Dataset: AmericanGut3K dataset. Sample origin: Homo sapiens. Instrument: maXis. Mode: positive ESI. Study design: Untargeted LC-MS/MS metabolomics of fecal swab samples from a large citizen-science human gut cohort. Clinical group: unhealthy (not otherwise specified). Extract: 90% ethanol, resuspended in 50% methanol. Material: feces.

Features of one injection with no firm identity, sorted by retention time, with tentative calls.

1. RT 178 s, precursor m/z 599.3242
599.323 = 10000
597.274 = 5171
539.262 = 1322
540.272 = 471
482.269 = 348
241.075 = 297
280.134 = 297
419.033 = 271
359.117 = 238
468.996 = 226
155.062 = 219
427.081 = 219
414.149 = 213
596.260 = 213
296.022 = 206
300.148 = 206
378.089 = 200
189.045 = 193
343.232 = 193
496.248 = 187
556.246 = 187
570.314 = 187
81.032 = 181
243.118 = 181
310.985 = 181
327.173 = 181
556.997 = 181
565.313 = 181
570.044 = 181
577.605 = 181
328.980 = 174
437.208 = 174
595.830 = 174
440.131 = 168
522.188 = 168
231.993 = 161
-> Best ion formula, uncertain: C25H52NaO14+. This ion alone may not settle the call.

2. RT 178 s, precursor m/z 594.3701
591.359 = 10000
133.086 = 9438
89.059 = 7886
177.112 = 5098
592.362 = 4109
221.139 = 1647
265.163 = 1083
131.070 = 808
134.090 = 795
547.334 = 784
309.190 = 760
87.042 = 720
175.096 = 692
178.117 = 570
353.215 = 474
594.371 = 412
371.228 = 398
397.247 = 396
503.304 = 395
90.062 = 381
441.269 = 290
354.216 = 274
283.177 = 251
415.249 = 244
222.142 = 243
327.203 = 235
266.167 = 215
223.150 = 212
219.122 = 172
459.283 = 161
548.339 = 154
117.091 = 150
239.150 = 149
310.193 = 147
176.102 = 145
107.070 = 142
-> Main product ions: 309.190 C14H29O7+, 265.163 C12H25O6+, 177.112 C8H17O4+, 133.086 C6H13O3+, 131.070 C6H11O3+, 89.059 C4H9O2+. Ion C25H56NO14+, likely [M+NH4]+ of C25H52O14; structure open. Likely class: Organooxygen compounds. (p = 0.89).
Chance of each structure for C25H52O14 [M+NH4]+: OCCOCCOCCOCCOCCOCCOCCOCCOCCOCCOCCOCCOCO (in silico) (0.08); OCCOCCOCCOCCOCCOCCOCCOCCOCCOCCOCCOCC(O)CO (in silico) (0.05); something else (0.87)

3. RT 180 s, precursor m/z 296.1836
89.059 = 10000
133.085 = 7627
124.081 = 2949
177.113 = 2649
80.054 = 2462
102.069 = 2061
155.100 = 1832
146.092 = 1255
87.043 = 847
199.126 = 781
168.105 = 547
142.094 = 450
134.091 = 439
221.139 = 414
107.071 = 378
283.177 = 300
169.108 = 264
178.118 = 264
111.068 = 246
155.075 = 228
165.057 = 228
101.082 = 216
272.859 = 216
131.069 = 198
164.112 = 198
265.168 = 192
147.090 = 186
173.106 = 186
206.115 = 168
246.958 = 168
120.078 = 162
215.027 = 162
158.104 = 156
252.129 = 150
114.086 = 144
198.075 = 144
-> Fragments with one fitting formula: 146.092 C5H12N3O2+, 133.085 C6H13O3+, 89.059 C4H9O2+. No confident formula. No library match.

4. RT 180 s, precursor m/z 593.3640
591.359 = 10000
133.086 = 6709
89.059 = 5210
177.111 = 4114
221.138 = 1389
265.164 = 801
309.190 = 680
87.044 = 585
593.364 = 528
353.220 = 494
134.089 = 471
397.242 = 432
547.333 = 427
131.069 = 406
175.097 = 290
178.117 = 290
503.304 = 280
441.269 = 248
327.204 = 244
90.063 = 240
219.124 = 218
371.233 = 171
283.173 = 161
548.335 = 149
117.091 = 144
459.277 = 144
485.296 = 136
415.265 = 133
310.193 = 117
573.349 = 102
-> Fragments with one fitting formula: 133.086 C6H13O3+, 89.059 C4H9O2+, 87.044 C4H7O2+. No confident formula. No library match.

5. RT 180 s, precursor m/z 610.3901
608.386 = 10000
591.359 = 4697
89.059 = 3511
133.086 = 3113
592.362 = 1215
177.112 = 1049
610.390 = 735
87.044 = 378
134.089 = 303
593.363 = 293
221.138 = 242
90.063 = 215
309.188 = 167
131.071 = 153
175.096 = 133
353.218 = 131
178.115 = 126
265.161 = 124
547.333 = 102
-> Fragments with one fitting formula: 133.086 C6H13O3+, 89.059 C4H9O2+. No confident formula. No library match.

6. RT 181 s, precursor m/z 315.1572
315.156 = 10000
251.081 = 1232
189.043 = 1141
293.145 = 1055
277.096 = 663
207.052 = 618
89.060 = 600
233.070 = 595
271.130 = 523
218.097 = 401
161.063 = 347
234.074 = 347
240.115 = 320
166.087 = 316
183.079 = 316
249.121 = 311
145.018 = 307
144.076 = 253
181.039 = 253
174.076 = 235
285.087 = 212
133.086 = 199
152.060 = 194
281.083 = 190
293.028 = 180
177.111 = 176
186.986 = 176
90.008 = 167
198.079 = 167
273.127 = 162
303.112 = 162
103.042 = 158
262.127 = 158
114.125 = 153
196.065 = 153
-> Fragments with one fitting formula: 144.076 C5H10N3O2+, 133.086 C6H13O3+, 89.060 C4H9O2+. No confident formula. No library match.

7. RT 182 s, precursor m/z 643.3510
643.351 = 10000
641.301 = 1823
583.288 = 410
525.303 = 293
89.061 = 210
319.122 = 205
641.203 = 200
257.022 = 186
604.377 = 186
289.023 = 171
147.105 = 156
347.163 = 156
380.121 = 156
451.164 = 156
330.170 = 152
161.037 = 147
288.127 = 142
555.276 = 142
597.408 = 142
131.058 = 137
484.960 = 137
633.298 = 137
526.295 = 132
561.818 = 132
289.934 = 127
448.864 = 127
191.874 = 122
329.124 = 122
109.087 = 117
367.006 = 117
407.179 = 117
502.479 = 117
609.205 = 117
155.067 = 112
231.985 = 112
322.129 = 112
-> Best ion formula, uncertain: C27H56NaO15+. This ion alone may not settle the call.

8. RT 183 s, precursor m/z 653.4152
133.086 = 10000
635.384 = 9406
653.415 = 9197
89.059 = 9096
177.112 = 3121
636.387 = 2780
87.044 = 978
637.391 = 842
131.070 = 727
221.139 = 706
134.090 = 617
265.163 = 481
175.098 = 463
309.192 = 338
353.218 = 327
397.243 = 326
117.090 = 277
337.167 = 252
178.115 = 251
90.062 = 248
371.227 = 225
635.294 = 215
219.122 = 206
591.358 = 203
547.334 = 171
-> Fragments with one fitting formula: 133.086 C6H13O3+, 131.070 C6H11O3+, 87.044 C4H7O2+. No confident formula. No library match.
